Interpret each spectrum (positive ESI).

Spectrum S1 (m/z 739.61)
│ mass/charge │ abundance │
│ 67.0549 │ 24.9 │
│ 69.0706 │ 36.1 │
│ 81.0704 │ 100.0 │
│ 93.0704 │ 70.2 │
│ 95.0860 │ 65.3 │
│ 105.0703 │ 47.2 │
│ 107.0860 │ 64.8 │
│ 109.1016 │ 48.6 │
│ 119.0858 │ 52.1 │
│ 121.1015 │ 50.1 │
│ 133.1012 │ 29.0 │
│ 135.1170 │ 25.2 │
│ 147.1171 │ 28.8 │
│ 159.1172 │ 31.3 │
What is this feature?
Small ions: 159.1172 C12H15+, 147.1171 C11H15+, 135.1170 C10H15+, 133.1012 C10H13+, 119.0858 C9H11+, 109.1016 C8H13+, 107.0860 C8H11+, 105.0703 C8H9+, 95.0860 C7H11+, 93.0704 C7H9+, 81.0704 C6H9+. No confident formula. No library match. Elutes at 8.6 min.

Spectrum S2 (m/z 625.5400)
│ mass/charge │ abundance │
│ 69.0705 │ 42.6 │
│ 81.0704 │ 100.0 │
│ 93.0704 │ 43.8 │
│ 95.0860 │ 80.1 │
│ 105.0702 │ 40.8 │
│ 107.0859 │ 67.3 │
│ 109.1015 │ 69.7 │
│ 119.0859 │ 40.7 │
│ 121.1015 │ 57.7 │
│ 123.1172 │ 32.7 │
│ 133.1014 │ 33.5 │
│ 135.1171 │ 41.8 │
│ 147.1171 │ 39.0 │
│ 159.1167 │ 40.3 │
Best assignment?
Small ions: 159.1167 C12H15+, 147.1171 C11H15+, 135.1171 C10H15+, 133.1014 C10H13+, 123.1172 C9H15+, 119.0859 C9H11+, 109.1015 C8H13+, 107.0859 C8H11+, 105.0702 C8H9+, 95.0860 C7H11+, 93.0704 C7H9+, 81.0704 C6H9+. No confident formula. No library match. Elutes at 9.1 min.

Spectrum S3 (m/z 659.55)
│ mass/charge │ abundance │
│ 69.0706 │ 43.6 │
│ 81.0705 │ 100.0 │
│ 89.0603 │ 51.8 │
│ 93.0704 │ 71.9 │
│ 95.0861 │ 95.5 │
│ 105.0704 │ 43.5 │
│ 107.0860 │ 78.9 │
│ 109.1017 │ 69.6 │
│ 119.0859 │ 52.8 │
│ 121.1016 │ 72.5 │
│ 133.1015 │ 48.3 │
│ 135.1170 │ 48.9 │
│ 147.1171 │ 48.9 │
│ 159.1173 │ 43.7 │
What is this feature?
Small ions: 159.1173 C12H15+, 147.1171 C11H15+, 135.1170 C10H15+, 133.1015 C10H13+, 119.0859 C9H11+, 109.1017 C8H13+, 107.0860 C8H11+, 105.0704 C8H9+, 95.0861 C7H11+, 93.0704 C7H9+, 89.0603 C4H9O2+. Commonly read as 89.0603 (polyethylene glycol unit), though other structures fit. No confident formula. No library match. Elutes at 8.6 min.

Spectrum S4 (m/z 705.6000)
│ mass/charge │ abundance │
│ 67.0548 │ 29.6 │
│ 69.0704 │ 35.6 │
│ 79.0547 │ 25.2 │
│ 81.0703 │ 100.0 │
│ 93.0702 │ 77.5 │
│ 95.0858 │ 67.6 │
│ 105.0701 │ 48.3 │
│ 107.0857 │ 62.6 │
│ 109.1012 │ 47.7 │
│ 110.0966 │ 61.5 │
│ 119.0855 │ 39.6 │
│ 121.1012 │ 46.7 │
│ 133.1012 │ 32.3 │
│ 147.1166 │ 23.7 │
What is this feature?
Small ions: 147.1166 C11H15+, 133.1012 C10H13+, 119.0855 C9H11+, 110.0966 C7H12N+, 109.1012 C8H13+, 107.0857 C8H11+, 105.0701 C8H9+, 95.0858 C7H11+, 93.0702 C7H9+, 81.0703 C6H9+, 79.0547 C6H7+, 69.0704 C5H9+, 67.0548 C5H7+. No confident formula. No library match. Elutes at 9.7 min.

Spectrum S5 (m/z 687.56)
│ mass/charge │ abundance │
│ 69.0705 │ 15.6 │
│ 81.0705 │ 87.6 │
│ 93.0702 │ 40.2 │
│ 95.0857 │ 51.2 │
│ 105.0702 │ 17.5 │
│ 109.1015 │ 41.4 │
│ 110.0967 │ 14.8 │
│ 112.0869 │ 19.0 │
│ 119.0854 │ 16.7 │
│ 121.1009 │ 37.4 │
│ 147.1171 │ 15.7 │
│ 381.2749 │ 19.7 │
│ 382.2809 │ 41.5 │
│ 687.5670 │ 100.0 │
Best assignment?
Small ions: 147.1171 C11H15+, 119.0854 C9H11+, 112.0869 C5H10N3+, 110.0967 C7H12N+, 109.1015 C8H13+, 105.0702 C8H9+, 95.0857 C7H11+, 93.0702 C7H9+. No confident formula. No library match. Elutes at 9.7 min.

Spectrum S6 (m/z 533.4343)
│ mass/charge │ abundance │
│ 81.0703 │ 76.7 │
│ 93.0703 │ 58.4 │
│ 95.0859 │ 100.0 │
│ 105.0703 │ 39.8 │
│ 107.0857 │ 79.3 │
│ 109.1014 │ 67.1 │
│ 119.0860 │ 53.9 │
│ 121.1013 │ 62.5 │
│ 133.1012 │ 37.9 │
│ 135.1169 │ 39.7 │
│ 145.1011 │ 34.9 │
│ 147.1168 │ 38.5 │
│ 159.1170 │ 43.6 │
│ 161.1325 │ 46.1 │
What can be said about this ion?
Small ions: 161.1325 C12H17+, 159.1170 C12H15+, 147.1168 C11H15+, 145.1011 C11H13+, 135.1169 C10H15+, 133.1012 C10H13+, 119.0860 C9H11+, 109.1014 C8H13+, 107.0857 C8H11+, 105.0703 C8H9+, 95.0859 C7H11+, 93.0703 C7H9+, 81.0703 C6H9+. No confident formula. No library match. Elutes at 8.6 min.

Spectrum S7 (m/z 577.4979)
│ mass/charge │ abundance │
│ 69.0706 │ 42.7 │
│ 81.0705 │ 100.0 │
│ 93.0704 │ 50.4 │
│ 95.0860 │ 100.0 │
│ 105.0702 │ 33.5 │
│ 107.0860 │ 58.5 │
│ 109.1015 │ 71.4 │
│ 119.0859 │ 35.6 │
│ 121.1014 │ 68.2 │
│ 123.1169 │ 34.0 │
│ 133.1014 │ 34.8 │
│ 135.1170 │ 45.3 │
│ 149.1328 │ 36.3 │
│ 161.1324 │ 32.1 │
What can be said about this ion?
Small ions: 161.1324 C12H17+, 149.1328 C11H17+, 135.1170 C10H15+, 133.1014 C10H13+, 123.1169 C9H15+, 119.0859 C9H11+, 109.1015 C8H13+, 107.0860 C8H11+, 105.0702 C8H9+, 95.0860 C7H11+, 93.0704 C7H9+. No confident formula. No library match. Elutes at 9.0 min.

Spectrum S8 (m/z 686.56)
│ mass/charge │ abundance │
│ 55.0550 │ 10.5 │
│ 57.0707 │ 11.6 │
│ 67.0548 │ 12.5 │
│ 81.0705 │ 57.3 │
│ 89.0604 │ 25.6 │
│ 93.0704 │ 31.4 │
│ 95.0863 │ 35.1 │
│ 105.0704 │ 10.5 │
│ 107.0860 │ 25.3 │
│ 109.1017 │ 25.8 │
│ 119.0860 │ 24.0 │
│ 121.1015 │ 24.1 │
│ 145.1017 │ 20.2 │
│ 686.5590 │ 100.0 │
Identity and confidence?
Small ions: 145.1017 C11H13+, 119.0860 C9H11+, 109.1017 C8H13+, 107.0860 C8H11+, 105.0704 C8H9+, 93.0704 C7H9+. No confident formula. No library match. Elutes at 8.8 min.

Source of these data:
Species: Euphorbiaceae
Instrument: Q-Exactive Plus
Preparation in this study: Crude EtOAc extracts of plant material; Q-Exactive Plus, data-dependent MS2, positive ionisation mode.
Extract: ethyl acetate
Material: plant crude extract
Method: Q-Exactive Plus, ddMS2, positive mode
Setting: New Caledonia
Study: New Caledonian Euphorbiaceae part1
MassIVE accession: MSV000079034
